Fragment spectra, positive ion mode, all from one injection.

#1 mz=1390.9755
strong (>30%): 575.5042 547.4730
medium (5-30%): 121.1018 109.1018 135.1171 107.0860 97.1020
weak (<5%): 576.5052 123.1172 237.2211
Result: The ion is C75H142NO17P2+. Some main peaks are unassigned, so the spectrum may be mixed. It comes off at 548 s. CE 40.

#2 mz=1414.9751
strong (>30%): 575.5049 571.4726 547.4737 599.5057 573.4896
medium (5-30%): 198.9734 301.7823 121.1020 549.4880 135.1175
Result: Tentative composition C77H142NO17P2+. This scan alone may not settle the call. Some main peaks are unassigned, so the spectrum may be mixed. It comes off at 549 s. CE 40.

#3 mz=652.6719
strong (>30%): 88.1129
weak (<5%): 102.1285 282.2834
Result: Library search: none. Candidate ion formulas, none certain: C41H86N3O2+ 0.37. By mass alone: 88.1129 C5H14N+. It comes off at 548 s. CE 40.

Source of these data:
Organism or sample type: Homo sapiens; Rickettsia parkeri
MS platform: Thermo Q Exactive HF hybrid Orbitrap
Material: A549 cells
Treatment: Rickettsia parkeri infection
Strain: A549
Time: 4 days
Study: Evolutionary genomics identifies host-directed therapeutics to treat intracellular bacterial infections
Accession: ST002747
